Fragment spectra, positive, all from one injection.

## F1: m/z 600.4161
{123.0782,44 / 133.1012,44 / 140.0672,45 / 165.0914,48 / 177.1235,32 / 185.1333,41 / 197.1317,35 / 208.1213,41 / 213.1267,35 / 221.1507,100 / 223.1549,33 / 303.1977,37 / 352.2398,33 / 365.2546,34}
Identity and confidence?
Low-mass fragments fit 133.1012 C10H13+. It comes off at 11.6 min.

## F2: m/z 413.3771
{119.0857,3 / 121.1003,5 <C9H13+> / 147.1150,3 / 149.0958,100 <C10H13O+> / 150.0992,13 / 161.1311,3 / 174.1043,7 / 175.1112,6 <C12H15O+> / 176.1132,3 / 189.1271,44 <C13H17O+> / 190.1305,8 / 203.1433,6 <C14H19O+> / 203.1798,2 / 413.3734,3 <C29H49O+ precursor>}
What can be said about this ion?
[M+H-H2O]+ of C29H50O2; a weak lead is alpha-Tocopherol, Cc1c(C)c2c(c(C)c1O)CCC(C)(CCCC(C)CCCC(C)CCCC(C)C)O2 or something close to it. It comes off at 11.6 min.
Ranked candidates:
- alpha-Tocopherol, Cc1c(C)c2c(c(C)c1O)CCC(C)(CCCC(C)CCCC(C)CCCC(C)C)O2 as [M+H-H2O]+ (0.60)
- 2,5,7,8-tetramethyl-2-(4,8,12-trimethyltridecyl)chromene, Cc1cc(C)c2c(c1C)OC(C)(CCCC(C)CCCC(C)CCCC(C)C)C=C2 as [M+H]+ (in silico) (0.04)
- 2-hexadecyl-2,5,7,8-tetramethyl-3,4-dihydrochromen-6-ol, CCCCCCCCCCCCCCCCC1(C)CCc2c(C)c(O)c(C)c(C)c2O1 as [M+H-H2O]+ (0.03)
- Cc1cc(C)c2c(c1C)OC(C)(CCCC(C)CCCC(C)CCCC(C)C)C(O)C2 as [M+H-H2O]+ (0.03)
- Cc1c(C)c2c(c(C)c1O)CC(C)(CCCC(C)CCCC(C)CCCC(C)C)OC2 as [M+H-H2O]+ (0.03)
- not listed (0.27)

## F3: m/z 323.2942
{91.0523,3 / 95.0841,3 / 105.0715,3 / 109.0645,4 <C7H9O+> / 125.0580,3 / 135.1166,3 <C10H15+> / 149.1341,4 / 167.1142,3 / 250.2220,3 / 265.2157,8 <C17H29O2+ (loss of C4H10)> / 267.2310,23 <C17H31O2+ (loss of C4H8)> / 268.2357,8 / 293.2467,12 <C19H33O2+ (loss of C2H6)> / 323.2948,100 <C21H39O2+ precursor>}
Identity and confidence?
Best ion formula, uncertain: C21H39O2+. It comes off at 11.8 min.

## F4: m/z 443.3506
{109.1035,17 / 119.0847,14 <C9H11+> / 123.1196,10 / 133.1007,12 <C10H13+> / 147.1164,17 <C11H15+> / 149.0963,100 <C10H13O+> / 149.1327,23 <C11H17+> / 150.0995,22 / 161.1351,12 / 163.1501,15 / 165.0890,24 / 175.1470,22 <C13H19+> / 177.1632,14 <C13H21+> / 189.1653,26}
Best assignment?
Best ion formula, uncertain: C29H47O3+. It comes off at 11.8 min.

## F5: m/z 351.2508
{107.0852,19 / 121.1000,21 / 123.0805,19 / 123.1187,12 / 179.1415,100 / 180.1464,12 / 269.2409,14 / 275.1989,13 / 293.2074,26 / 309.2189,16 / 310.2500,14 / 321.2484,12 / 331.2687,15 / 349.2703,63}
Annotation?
Low-mass fragments fit 123.0805 C8H11O+, 107.0852 C8H11+. It comes off at 11.9 min.

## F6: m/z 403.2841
{105.0698,14 <C8H9+> / 109.0668,7 / 133.0657,8 / 133.1013,7 <C10H13+> / 137.0599,20 <C8H9O2+> / 163.1195,7 / 171.1376,100 <C10H19O2+> / 172.1422,12 / 177.0971,11 / 189.1257,7 / 191.1366,7 / 245.2039,8 / 273.1513,9 / 366.2705,7}
Which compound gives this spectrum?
Ion C25H39O4+, likely [M+H]+ of C25H38O4; structure open. It comes off at 12.0 min.

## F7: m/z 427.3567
{119.0846,37 <C9H11+> / 133.1011,74 <C10H13+> / 147.1173,44 <C11H15+> / 159.1160,76 <C12H15+> / 161.1317,62 <C12H17+> / 163.1480,36 <C12H19+> / 175.1477,67 <C13H19+> / 177.1627,46 <C13H21+> / 187.1476,54 <C14H19+> / 189.1634,60 <C14H21+> / 201.1630,95 <C15H21+> / 215.1782,71 <C16H23+> / 409.3450,65 <C29H45O+ (loss of H2O)> / 425.2862,100}
Annotation?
Composition C29H47O2+; not identified further. It comes off at 12.0 min.

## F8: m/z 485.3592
{121.0993,5 / 161.1303,5 / 175.1480,10 <C13H19+> / 177.1646,6 / 187.1476,7 <C14H19+> / 189.1642,9 <C14H21+> / 201.1612,7 / 203.1773,6 / 207.1709,5 <C12H24NaO+> / 215.1805,8 / 409.3460,14 <C29H45O+ (loss of H5NaO3)> / 427.3570,6 <C29H47O2+ (loss of H3NaO2)> / 483.3425,8 / 485.3586,100 <C29H50NaO4+ precursor>}
Identity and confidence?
Best ion formula, uncertain: C29H50NaO4+. It comes off at 12.1 min.

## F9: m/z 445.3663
{109.1022,15 / 119.0857,11 <C9H11+> / 149.0957,100 <C10H13O+> / 163.1109,13 <C11H15O+> / 165.0906,81 <C10H13O2+> / 166.0936,11 / 175.1479,12 <C13H19+> / 177.1658,11 / 189.0923,12 / 191.1072,21 <C12H15O2+> / 201.1632,14 <C15H21+> / 203.1057,17 <C13H15O2+> / 205.1224,14 <C13H17O2+> / 231.1366,14 <C15H19O2+>}
Annotation?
Best ion formula, uncertain: C29H49O3+. Class: Prenol lipids. It comes off at 12.1 min.

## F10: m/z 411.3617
{109.1017,51 <C8H13+> / 121.1002,55 <C9H13+> / 133.1006,83 <C10H13+> / 135.1157,56 <C10H15+> / 147.1180,79 / 149.1329,50 <C11H17+> / 161.1321,90 <C12H17+> / 175.1487,57 <C13H19+> / 187.1484,86 <C14H19+> / 189.1627,53 <C14H21+> / 191.1767,64 / 201.1624,69 <C15H21+> / 203.1783,100 <C15H23+> / 215.1753,54}
What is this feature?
Ion C29H47O+, likely [M+H]+ of C29H46O; structure open. It comes off at 12.2 min.
Ranked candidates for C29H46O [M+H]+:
- CC1(C)CCC2CCC3(C)C(=CCC4C5(C)CCC(=O)C(C)(C)C5CCC43C)C2C1 (0.29)
- CC1CCC2(C)CCC3(C)C(=CCC4C5(C)CCC(=O)C(C)C5CCC43C)C2C1C (0.03)
- not listed (0.68)

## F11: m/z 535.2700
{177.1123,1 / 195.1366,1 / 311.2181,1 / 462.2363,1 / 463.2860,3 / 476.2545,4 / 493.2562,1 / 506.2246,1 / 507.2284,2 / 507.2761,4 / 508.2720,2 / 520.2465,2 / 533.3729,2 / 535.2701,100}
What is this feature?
Best ion formula, uncertain: C33H35N4O3+. It comes off at 12.2 min.

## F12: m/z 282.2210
{106.0632,11 / 125.0981,9 / 134.0954,100 <C9H12N+> / 135.1003,12 / 137.1027,7 / 149.0222,10 / 164.1518,8 / 170.0926,14 / 177.1640,12 <C13H21+> / 183.1251,8 / 210.1253,19 / 211.1337,11 / 212.1382,8 / 282.2200,97 <C20H28N+ precursor>}
Which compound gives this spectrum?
Ion C20H28N+, likely [M+H]+ of C20H27N; structure open. It comes off at 12.3 min.

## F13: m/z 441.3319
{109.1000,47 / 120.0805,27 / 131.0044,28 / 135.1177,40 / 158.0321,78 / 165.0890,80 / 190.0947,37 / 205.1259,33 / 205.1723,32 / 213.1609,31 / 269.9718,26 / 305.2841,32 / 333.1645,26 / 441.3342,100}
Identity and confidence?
Low-mass fragments fit 120.0805 C8H10N+. Possible markers: 120.0805 (phenylalanine immonium). It comes off at 12.3 min.

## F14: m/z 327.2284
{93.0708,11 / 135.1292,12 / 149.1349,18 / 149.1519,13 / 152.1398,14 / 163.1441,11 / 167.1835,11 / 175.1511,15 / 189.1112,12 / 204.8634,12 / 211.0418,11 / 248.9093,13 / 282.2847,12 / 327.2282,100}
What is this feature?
Best ion formula, uncertain: C20H32NaO2+. This scan alone may not settle the call. Some main peaks are unassigned, so the spectrum may be mixed. It comes off at 12.3 min.

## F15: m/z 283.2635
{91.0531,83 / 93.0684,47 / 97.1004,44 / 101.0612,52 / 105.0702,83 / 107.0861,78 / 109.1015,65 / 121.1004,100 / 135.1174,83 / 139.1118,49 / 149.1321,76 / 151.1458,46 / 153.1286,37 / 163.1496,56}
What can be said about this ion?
Best ion formula, uncertain: C18H35O2+. It comes off at 12.5 min.

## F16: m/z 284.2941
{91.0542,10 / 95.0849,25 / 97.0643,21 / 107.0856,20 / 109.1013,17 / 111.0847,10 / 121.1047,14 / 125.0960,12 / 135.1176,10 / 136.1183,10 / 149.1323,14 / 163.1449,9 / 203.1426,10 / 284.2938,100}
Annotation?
Best ion formula, uncertain: C18H38NO+. It comes off at 12.5 min.

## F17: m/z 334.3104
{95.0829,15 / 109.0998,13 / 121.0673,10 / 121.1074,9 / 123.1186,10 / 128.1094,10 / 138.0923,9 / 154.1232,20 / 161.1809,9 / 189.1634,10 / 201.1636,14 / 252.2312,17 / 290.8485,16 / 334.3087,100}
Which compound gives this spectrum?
Best ion formula, uncertain: C22H40NO+. It comes off at 12.6 min.

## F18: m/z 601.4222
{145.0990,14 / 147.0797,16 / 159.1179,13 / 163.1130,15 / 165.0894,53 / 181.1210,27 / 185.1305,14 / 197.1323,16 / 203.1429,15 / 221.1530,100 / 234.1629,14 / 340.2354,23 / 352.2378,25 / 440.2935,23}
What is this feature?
Best ion formula, uncertain: C40H57O4+. This scan alone may not settle the call. It comes off at 12.6 min.

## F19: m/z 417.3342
{107.0869,7 / 145.1014,12 <C11H13+> / 147.1161,11 <C11H15+> / 149.1344,9 / 151.0755,100 <C9H11O2+> / 152.0782,13 / 159.1167,7 <C12H15+> / 161.1320,28 <C12H17+> / 177.0890,18 / 191.1052,40 / 205.1221,8 <C13H17O2+> / 255.2121,33 / 273.2209,50 <C19H29O+> / 274.2234,19}
Best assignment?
Composition C27H45O3+; not identified further. This scan alone may not settle the call. It comes off at 12.6 min.
Ranked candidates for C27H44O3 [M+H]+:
- Tigogenin, CC1CCC2(OC1)OC1CC3C4CCC5CC(O)CCC5(C)C4CCC3(C)C1C2C (0.24)
- CC1=C(CCC(C)CO)OC2CC3C4CCC5CC(O)CCC5(C)C4CCC3(C)C12 (0.16)
- CC1CCC2(OC1)OC1CC3C4CCC5CCC(O)CC5(C)C4CCC3(C)C1C2C (0.06)
- CC1CCC2(OC1)OC1CC3C4CCC5CCCCC5(C)C4CC(O)C3(C)C1C2C (0.06)
- CC1COC2(CC3C(CC4C5CCC6CC(O)CCC6(C)C5CCC34C)O2)C(C)C1 (0.04)
- not listed (0.44)

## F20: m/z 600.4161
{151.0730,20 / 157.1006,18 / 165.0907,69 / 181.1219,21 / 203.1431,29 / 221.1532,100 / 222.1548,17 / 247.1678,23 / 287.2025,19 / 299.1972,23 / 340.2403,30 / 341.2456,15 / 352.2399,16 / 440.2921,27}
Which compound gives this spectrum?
Low-mass fragments fit 157.1006 C12H13+. It comes off at 12.7 min.

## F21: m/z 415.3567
{123.0806,6 <C8H11O+> / 135.0815,2 / 151.0754,100 <C9H11O2+> / 152.0782,13 / 165.0893,4 / 177.0905,8 <C11H13O2+> / 191.1064,24 <C12H15O2+> / 192.1098,3 / 205.1224,7 <C13H17O2+> / 273.2217,2}
Identity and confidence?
Ion C28H47O2+, likely [M+H]+ of C28H46O2; structure open. Class: Prenol lipids. It comes off at 12.7 min.
Ranked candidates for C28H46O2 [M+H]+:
- CC(C)=CCCC(C)CCCC(C)CCCC1(C)CCc2cc(O)c(C)c(C)c2O1 (0.28)
- CC(C)=CCCC(C)CCCC(C)CCCC1(C)CCc2c(C)c(O)cc(C)c2O1 (0.13)
- not listed (0.59)

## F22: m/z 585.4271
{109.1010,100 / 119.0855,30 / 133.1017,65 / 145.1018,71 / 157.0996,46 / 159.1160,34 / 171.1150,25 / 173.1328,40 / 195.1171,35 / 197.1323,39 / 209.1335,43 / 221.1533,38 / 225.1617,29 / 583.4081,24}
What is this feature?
Best ion formula, uncertain: C40H57O3+. This scan alone may not settle the call. It comes off at 12.7 min.

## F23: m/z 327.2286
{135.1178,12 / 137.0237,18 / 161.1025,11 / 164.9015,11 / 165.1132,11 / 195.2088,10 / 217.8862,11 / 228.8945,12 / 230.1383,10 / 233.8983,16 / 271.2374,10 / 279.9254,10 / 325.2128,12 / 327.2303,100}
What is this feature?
Best ion formula, uncertain: C20H32NaO2+. This scan alone may not settle the call. It comes off at 12.8 min.

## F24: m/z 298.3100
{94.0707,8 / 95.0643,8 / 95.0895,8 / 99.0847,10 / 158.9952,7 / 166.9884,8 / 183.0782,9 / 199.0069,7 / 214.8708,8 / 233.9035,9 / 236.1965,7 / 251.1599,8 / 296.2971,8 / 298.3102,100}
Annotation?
Best ion formula, uncertain: C19H40NO+. It comes off at 12.9 min.

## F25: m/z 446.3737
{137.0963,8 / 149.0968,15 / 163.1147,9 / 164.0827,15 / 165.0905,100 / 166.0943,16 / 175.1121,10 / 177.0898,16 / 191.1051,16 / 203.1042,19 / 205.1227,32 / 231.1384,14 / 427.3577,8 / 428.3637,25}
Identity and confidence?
Low-mass fragments fit 137.0963 C9H13O+. It comes off at 13.1 min.

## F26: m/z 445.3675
{135.1168,7 <C10H15+> / 137.0947,8 / 149.0964,12 <C10H13O+> / 164.0821,13 <C10H12O2+•> / 165.0902,100 <C10H13O2+> / 166.0932,10 / 177.0907,13 <C11H13O2+> / 191.1053,28 <C12H15O2+> / 203.1071,10 <C13H15O2+> / 205.1218,30 <C13H17O2+> / 231.1369,8 <C15H19O2+> / 233.1490,9 / 428.3626,17 <C29H48O2+•> / 429.3604,11}
Identity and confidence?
Best ion formula, uncertain: C29H49O3+. Class: Prenol lipids. It comes off at 13.1 min.
Ranked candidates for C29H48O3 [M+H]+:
- Cc1c(C)c2c(c(C)c1O)CC(=O)C(C)(CCCC(C)CCCC(C)CCCC(C)C)O2 (0.07)
- Cc1c(C)c2c(c(C)c1O)CCC(C)(CCCC(C)CCCC(C)CCCC1(C)CO1)O2 (in silico) (0.06)
- Cc1c(C)c2c(c(C)c1O)CCC(C)(CCCC(C)CCCC(C)CCCC(C)C=O)O2 (in silico) (0.05)
- not listed (0.82)

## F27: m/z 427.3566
{97.0670,8 / 105.0698,17 <C8H9+> / 123.1207,8 / 132.0873,9 / 135.0784,8 / 151.0783,13 / 165.0906,100 <C10H13O2+> / 166.0953,12 / 183.0459,8 / 187.1498,9 / 197.9427,9 / 199.0244,8 / 202.0072,9 / 206.1244,12}
What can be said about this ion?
Best ion formula, uncertain: C29H47O2+. It comes off at 13.1 min.

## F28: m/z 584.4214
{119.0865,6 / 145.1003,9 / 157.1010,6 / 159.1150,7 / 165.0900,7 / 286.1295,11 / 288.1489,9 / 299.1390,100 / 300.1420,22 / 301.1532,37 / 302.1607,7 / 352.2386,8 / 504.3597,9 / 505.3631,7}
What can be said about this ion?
Low-mass fragments fit 157.1010 C12H13+, 145.1003 C11H13+. It comes off at 13.1 min.

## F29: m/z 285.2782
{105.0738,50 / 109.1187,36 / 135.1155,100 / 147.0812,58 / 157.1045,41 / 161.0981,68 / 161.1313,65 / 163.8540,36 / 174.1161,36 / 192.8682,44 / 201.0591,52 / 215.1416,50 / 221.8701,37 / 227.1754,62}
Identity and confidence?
Best ion formula, uncertain: C18H37O2+. This scan alone may not settle the call. Some main peaks are unassigned, so the spectrum may be mixed. It comes off at 13.2 min.

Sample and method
Listed for the study as a whole: Homo sapiens, Rattus norvegicus
Acquired on: maXis
Preparation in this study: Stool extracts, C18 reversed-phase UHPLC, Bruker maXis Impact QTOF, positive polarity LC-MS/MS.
Sample metadata: method: C18 RP-UHPLC, positive mode, Bruker maXis Impact; material: stool
Title: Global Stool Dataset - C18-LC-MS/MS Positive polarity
Keywords: Stool
